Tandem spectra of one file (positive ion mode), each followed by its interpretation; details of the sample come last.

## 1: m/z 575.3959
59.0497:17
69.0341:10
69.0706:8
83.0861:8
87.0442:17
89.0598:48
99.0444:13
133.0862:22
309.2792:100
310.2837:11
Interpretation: Ion formula probably C34H55O7+. The call may need more than this one scan. (p = 0.53). Retention time: 6.5 min.
Assigned peaks: 59.0497: C3H7O+; 69.0341: C4H5O+; 69.0706: C5H9+; 83.0861: C6H11+; 87.0442: C4H7O2+; 99.0444: C5H7O2+; 309.2792: C20H37O2+

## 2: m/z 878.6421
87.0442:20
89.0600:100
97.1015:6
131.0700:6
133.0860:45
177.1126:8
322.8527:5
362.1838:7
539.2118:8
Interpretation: Ion formula probably C43H92NO16+. (p = 0.62). Retention time: 5.6 min.
Assigned peaks: 87.0442: C4H7O2+; 89.0600: C4H9O2+; 97.1015: C7H13+; 131.0700: C6H11O3+; 133.0860: C6H13O3+; 177.1126: C8H17O4+
Structure candidates for C43H88O16 [M+NH4]+, most likely first: CCCCCCCCCCCCCOCCOCCOCCOCCOCCOCCOCCOCCOCCOCCOCCOCCOCCOCCOCCO (0.34); other (0.66)

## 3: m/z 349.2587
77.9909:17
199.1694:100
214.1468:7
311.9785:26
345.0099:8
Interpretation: Ion formula probably C18H37O6+. (p = 0.89). Retention time: 5.0 min.
Assigned peaks: 199.1694: C12H23O2+
Structure candidates for C18H36O6 [M+H]+, most likely first: 2-[2-[2-(2-hydroxyethoxy)ethoxy]ethoxy]ethyl decanoate, CCCCCCCCCC(=O)OCCOCCOCCOCCO (0.14); other (0.86)

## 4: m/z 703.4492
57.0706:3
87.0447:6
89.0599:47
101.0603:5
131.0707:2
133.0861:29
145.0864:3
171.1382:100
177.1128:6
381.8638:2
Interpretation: By mass alone: 171.1382 C10H19O2+, 133.0861 C6H13O3+, 89.0599 C4H9O2+, 87.0447 C4H7O2+. Often a marker: 133.0861 (polyethylene glycol unit), 89.0599 (polyethylene glycol unit); isomers are possible. Formula candidates: C33H67O15+, score 0.41; C34H63N4O11+, score 0.10. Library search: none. Retention time: 4.3 min.

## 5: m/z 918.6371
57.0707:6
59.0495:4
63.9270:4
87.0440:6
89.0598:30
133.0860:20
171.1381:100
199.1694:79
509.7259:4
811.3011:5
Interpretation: By mass alone: 171.1381 C10H19O2+, 133.0860 C6H13O3+, 89.0598 C4H9O2+, 87.0440 C4H7O2+. Often a marker: 133.0860 (polyethylene glycol unit), 89.0598 (polyethylene glycol unit); isomers are possible. No confident formula. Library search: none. Retention time: 6.4 min.

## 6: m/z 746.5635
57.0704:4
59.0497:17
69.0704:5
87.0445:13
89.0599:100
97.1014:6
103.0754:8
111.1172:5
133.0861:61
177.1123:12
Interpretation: C37H80NO13+; most likely C37H76O13 as [M+NH4]+. No structure assigned. Class: Organooxygen compounds. (p = 0.86). Retention time: 5.6 min.
Assigned peaks: 59.0497: C3H7O+; 69.0704: C5H9+; 87.0445: C4H7O2+; 89.0599: C4H9O2+; 97.1014: C7H13+; 103.0754: C5H11O2+; 111.1172: C8H15+; 133.0861: C6H13O3+; 177.1123: C8H17O4+
Structure candidates for C37H76O13 [M+NH4]+, most likely first: CCCCCCCCCCCCCOCCOCCOCCOCCOCCOCCOCCOCCOCCOCCOCCOCCO (0.46); CC(C)CCCCCCCCCCOCCOCCOCCOCCOCCOCCOCCOCCOCCOCCOCCOCCO (0.04); other (0.50)

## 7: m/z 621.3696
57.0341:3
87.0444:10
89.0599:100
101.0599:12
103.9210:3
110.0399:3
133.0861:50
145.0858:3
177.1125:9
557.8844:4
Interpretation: C27H57O15+; most likely C27H56O15 as [M+H]+. No structure assigned. (p = 0.89). Retention time: 2.7 min.
Assigned peaks: 87.0444: C4H7O2+; 89.0599: C4H9O2+; 101.0599: C5H9O2+; 133.0861: C6H13O3+; 177.1125: C8H17O4+
Structure candidates for C27H56O15 [M+H]+, most likely first: OCCOCCOCCOCCOCCOCCOCC(O)COCCOCCOCCOCCOCCOCCO (in silico) (0.14); OCCOCCOCCOCCOCCOCCOCCOCCOCCOCCOCCOCOCCOCCO (0.13); COC(O)COCCOCCOCCOCCOCCOCCOCCOCCOCCOCCOCCOCCO (0.03); other (0.70)

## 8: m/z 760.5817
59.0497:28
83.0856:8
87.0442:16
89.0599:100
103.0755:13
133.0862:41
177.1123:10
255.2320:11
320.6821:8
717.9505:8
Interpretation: By mass alone: 133.0862 C6H13O3+, 103.0755 C5H11O2+, 89.0599 C4H9O2+, 87.0442 C4H7O2+, 83.0856 C6H11+, 59.0497 C3H7O+. Often a marker: 133.0862 (polyethylene glycol unit), 89.0599 (polyethylene glycol unit); isomers are possible. No confident formula. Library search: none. Retention time: 5.9 min.

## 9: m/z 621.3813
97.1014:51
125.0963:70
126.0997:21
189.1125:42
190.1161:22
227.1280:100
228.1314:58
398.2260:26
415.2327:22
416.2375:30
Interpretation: C29H58NaO12+; most likely C29H58O12 as [M+Na]+. No structure assigned. This ion alone may not settle the call. (p = 0.79). Retention time: 4.7 min.
Assigned peaks: 97.1014: C7H13+; 125.0963: C8H13O+; 189.1125: C9H17O4+; 227.1280: C12H19O4+

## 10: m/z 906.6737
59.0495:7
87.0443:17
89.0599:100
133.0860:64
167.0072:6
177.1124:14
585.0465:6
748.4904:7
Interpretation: C45H96NO16+; most likely C45H92O16 as [M+NH4]+. No structure assigned. (p = 0.89). Retention time: 6.1 min.
Assigned peaks: 59.0495: C3H7O+; 87.0443: C4H7O2+; 89.0599: C4H9O2+; 133.0860: C6H13O3+; 177.1124: C8H17O4+
Structure candidates for C45H92O16 [M+NH4]+, most likely first: CCCCCCCCCCCCCCCOCCOCCOCCOCCOCCOCCOCCOCCOCCOCCOCCOCCOCCOCCOCCO (0.22); other (0.78)

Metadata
Source: Homo sapiens
MS platform: Q Exactive
Material: skin swab
Dataset: Pharm vs Control Skin study
Accession: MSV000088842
